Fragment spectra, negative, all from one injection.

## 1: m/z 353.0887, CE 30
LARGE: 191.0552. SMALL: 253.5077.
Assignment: Tentatively Chlorogenic Acid, O=C(C=Cc1ccc(O)c(O)c1)OC1CC(O)(C(=O)O)CC(O)C1O (C16H18O9, [M-H]-). A better scan would help confirm this. Elutes at 317 s.
Candidates for C16H18O9 [M-H]-, with the chance of each: Chlorogenic Acid, O=C(C=Cc1ccc(O)c(O)c1)OC1CC(O)(C(=O)O)CC(O)C1O (69%); 1-Caffeoylquinic acid, O=C(C=Cc1ccc(O)c(O)c1)OC1(C(=O)O)CC(O)C(O)C(O)C1 (9%); Cryptochlorogenic acid, O=C(C=Cc1ccc(O)c(O)c1)OC1C(O)CC(O)(C(=O)O)CC1O (8%); not listed (14%)

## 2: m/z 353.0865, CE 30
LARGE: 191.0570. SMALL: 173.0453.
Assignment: The ion is C16H17O9-. Elutes at 319 s.

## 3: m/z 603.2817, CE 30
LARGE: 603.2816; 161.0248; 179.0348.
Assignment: Best ion formula, uncertain: C32H43O11-. Elutes at 320 s.

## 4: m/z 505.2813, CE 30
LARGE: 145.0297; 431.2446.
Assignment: Best ion formula, uncertain: C28H41O8-. A better scan would help confirm this. Elutes at 323 s.

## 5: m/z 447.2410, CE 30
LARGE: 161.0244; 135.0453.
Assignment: Ion C25H35O7-, likely [M-H]- of C25H36O7; structure open. A better scan would help confirm this. Elutes at 324 s.

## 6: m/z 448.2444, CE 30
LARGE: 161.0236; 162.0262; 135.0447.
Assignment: Best ion formula, uncertain: C25H35O7-. The selected precursor is its M+1 isotope peak. Elutes at 325 s.

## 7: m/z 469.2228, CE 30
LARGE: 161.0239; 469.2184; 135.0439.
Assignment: Ion C25H34NaO7-, likely [M+Na-2H]- of C25H36O7; structure open. Another ion of the same compound would help confirm this. Elutes at 328 s.

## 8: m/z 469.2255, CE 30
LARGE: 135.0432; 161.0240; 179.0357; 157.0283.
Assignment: Best ion formula, uncertain: C27H33O7-. Elutes at 329 s.

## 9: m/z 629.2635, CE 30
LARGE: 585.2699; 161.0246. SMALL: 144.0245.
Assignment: Peaks explained: 585.2699 C33H37N4O6-, 161.0246 C9H5O3-. Best ion formula, uncertain: C34H37N4O8-. Elutes at 331 s.
Candidates for C34H38N4O8 [M-H]-, with the chance of each: Brassica napus non-fluorescent chlorophyll catabolite 3, C=CC1=C(C)C(Cc2[nH]c(C3c4[nH]c(Cc5[nH]c(C=O)c(C)c5CCO)c(C)c4C(=O)C3C(=O)O)c(CCC(=O)O)c2C)NC1=O (12%); Cittilin A, CCC(C)C1NC(=O)C(N)Cc2ccc(OC)c(c2)-c2cc3cc(c2O)Oc2ccc(cc2)CC(C(=O)O)NC(=O)C(C3)NC1=O (4%); not listed (84%)

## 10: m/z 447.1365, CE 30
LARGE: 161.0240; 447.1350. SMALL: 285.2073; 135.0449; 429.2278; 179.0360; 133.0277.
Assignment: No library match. Tentative formulas, best first: C22H25Cl2N4O2- (score 0.36, explains 85%). The spectrum may be mixed. Elutes at 332 s.

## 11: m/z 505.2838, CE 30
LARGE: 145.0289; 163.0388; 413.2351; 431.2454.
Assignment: Best ion formula, uncertain: C28H41O8-. A better scan would help confirm this. Elutes at 333 s.

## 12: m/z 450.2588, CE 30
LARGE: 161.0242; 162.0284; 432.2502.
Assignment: Ion C25H37O7-, likely [M-H]- of C25H38O7; structure open. The selected precursor is its M+1 isotope peak. Elutes at 334 s.

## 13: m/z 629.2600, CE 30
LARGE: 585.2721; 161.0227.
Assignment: Best ion formula, uncertain: C34H37N4O8-. Elutes at 335 s.
Candidates for C34H38N4O8 [M-H]-, with the chance of each: Brassica napus non-fluorescent chlorophyll catabolite 3, C=CC1=C(C)C(Cc2[nH]c(C3c4[nH]c(Cc5[nH]c(C=O)c(C)c5CCO)c(C)c4C(=O)C3C(=O)O)c(CCC(=O)O)c2C)NC1=O (12%); Cittilin A, CCC(C)C1NC(=O)C(N)Cc2ccc(OC)c(c2)-c2cc3cc(c2O)Oc2ccc(cc2)CC(C(=O)O)NC(=O)C(C3)NC1=O (4%); not listed (84%)

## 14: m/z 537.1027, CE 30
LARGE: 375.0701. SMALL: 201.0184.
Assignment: Likely 3,4-di-O-caffeoylquinic acid, O=C(C=Cc1ccc(O)c(O)c1)OC1CC(O)(C(=O)O)CC(O)C1OC(=O)C=Cc1ccc(O)c(O)c1 (C25H24O12, [M+Na-2H]-). Likely class: Organooxygen compounds. Another ion of the same compound would help confirm this. Elutes at 335 s.

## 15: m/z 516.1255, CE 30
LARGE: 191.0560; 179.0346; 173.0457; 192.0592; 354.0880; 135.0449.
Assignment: Tentatively 3,4-di-O-caffeoylquinic acid, O=C(C=Cc1ccc(O)c(O)c1)OC1CC(O)(C(=O)O)CC(O)C1OC(=O)C=Cc1ccc(O)c(O)c1 (C25H24O12, [M-H]-). The selected precursor is its M+1 isotope peak. Elutes at 337 s.

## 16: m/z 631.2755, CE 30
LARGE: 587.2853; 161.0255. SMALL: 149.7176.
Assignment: Best ion formula, uncertain: C33H43O12-. Elutes at 340 s.

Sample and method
Source: Ipomoea batatas
Instrument: Shimadzu LCMS-9030
Preparation in this study: Leaves ground in liquid nitrogen, extracted with 80% ice-cold methanol, sonicated, centrifuged, filtered (0.22 µm). Reversed-phase C18 UHPLC, Shimadzu LCMS-9030 qTOF, negative mode.
Method: reversed-phase C18, negative mode, Shimadzu LCMS-9030 qTOF
Strain: Jane
Material: leaves
Extract: 80% methanol
Sample metadata: sample source: leaves Biological Replication
Dataset: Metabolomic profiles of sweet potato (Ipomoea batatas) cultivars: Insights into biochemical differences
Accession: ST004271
